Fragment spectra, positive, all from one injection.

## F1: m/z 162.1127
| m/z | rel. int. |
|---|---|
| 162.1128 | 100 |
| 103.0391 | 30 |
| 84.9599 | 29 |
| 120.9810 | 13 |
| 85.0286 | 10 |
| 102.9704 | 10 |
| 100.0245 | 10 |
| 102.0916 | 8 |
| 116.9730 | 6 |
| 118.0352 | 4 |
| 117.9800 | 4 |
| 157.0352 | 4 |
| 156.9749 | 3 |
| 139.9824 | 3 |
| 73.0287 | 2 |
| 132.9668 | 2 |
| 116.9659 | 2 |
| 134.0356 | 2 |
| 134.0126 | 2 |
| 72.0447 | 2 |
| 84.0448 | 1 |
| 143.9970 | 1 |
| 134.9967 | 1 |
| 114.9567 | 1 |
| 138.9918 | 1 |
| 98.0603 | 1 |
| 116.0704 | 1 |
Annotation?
Ion formula C7H16NO3+; adduct and structure open. It comes off at 1.0 min.

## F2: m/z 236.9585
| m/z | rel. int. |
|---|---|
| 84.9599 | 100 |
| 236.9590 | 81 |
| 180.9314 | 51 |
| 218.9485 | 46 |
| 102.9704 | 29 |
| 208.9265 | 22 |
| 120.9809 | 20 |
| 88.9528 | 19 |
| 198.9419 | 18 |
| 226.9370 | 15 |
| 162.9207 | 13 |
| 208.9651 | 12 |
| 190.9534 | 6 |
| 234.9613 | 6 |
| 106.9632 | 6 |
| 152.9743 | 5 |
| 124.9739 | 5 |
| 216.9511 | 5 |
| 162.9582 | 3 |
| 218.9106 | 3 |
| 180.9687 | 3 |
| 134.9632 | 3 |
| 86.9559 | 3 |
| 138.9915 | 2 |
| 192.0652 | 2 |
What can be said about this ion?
Likely inorganic or metal-containing ion. Confidence 0.80. It comes off at 1.0 min.

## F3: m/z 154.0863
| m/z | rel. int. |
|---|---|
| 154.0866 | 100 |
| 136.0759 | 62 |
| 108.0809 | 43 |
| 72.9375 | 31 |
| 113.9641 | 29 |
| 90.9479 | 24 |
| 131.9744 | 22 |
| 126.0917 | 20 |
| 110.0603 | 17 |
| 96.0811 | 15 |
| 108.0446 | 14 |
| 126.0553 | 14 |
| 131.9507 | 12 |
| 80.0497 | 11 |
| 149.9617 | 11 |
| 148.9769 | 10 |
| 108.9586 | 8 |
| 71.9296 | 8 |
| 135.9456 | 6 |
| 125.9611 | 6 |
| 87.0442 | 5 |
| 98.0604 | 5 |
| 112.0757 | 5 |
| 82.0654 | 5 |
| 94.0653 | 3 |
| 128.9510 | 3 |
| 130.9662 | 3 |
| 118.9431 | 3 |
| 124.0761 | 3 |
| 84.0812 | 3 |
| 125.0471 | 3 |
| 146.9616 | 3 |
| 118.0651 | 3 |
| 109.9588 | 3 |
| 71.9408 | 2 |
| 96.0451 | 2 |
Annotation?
Ion formula C8H12NO2+; adduct and structure open. This scan alone may not settle the call. Confidence 0.98. It comes off at 0.6 min.
Annotated peaks: 154.0866: C8H12NO2+ (precursor); 136.0759: C8H10NO+; 126.0917: C7H12NO+; 126.0553: C6H8NO2+; 124.0761: C7H10NO+; 118.0651: C8H8N+; 112.0757: C6H10NO+; 110.0603: C6H8NO+; 108.0809: C7H10N+; 108.0446: C6H6NO+; 98.0604: C5H8NO+; 96.0811: C6H10N+; 94.0653: C6H8N+; 87.0442: C4H7O2+; 84.0812: C5H10N+; 82.0654: C5H8N+; 80.0497: C5H6N+

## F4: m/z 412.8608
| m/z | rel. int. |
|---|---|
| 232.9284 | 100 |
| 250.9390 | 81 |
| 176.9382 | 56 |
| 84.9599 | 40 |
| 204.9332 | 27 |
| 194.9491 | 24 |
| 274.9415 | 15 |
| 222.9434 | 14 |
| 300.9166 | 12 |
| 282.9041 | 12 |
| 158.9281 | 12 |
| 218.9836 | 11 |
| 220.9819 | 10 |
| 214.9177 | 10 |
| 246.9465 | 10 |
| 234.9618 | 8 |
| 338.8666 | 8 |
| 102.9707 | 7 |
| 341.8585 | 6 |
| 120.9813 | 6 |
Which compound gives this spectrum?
Likely inorganic or metal-containing ion. Confidence 0.65. It comes off at 0.9 min.

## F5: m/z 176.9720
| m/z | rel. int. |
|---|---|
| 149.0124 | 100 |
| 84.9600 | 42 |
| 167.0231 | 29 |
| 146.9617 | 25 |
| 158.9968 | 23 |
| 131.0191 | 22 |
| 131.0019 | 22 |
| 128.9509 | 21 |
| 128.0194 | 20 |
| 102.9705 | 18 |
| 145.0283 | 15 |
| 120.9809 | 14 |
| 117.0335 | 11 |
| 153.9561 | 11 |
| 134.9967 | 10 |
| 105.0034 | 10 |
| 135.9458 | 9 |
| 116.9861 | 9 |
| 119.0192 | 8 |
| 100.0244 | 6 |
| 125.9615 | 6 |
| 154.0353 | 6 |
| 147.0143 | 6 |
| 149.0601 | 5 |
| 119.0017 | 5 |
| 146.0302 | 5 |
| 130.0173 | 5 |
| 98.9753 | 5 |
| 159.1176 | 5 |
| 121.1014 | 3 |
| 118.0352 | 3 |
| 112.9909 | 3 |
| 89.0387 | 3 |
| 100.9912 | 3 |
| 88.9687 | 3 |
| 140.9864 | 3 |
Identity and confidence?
Probably not a sample metabolite as such: iron adduct ion, FeC4H6N2ONa+. This scan alone may not settle the call. Confidence 0.91. It comes off at 0.8 min.

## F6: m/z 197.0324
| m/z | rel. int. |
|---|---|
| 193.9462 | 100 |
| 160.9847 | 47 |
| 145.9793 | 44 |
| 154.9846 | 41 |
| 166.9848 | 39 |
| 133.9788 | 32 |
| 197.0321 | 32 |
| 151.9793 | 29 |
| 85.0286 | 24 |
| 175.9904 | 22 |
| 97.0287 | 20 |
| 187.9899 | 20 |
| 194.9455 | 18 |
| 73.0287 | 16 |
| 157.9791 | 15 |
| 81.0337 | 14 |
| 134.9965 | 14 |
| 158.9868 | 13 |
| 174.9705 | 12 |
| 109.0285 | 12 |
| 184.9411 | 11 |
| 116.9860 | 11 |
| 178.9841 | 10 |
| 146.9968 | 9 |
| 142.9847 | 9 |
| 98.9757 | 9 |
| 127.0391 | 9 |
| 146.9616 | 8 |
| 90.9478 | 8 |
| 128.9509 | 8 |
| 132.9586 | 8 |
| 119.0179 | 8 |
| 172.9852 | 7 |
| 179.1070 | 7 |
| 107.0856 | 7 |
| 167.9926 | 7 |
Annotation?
Tentative composition C6H10KN2O3+. Another ion of the same compound would help confirm this. Some main peaks are unassigned, so the spectrum may be mixed. It comes off at 1.1 min.

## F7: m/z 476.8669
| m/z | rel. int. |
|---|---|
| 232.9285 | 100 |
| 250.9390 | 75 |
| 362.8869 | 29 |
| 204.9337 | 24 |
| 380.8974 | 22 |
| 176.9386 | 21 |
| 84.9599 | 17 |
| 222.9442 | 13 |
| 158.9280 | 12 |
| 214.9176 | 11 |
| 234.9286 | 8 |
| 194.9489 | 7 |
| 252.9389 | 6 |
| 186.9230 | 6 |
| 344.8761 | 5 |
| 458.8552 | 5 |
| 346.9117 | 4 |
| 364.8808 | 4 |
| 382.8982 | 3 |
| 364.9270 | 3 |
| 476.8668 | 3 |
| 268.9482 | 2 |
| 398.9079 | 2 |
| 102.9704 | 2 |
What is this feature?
Likely inorganic or metal-containing ion. Confidence 0.80. It comes off at 0.9 min.

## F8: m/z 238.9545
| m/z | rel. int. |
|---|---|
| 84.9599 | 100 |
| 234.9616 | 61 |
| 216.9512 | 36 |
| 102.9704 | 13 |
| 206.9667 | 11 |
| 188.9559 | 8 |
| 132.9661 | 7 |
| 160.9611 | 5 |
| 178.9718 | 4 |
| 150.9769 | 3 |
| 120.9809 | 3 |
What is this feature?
Likely inorganic or metal-containing ion. Confidence 0.65. It comes off at 0.8 min.

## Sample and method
Source given for the study: Solanum lycopersicum
MS platform: Q Exactive
Extract: methanol-water (1:1)
Material: soil
Method: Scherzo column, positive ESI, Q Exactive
Title: Tomato Endophyte Positive Mode
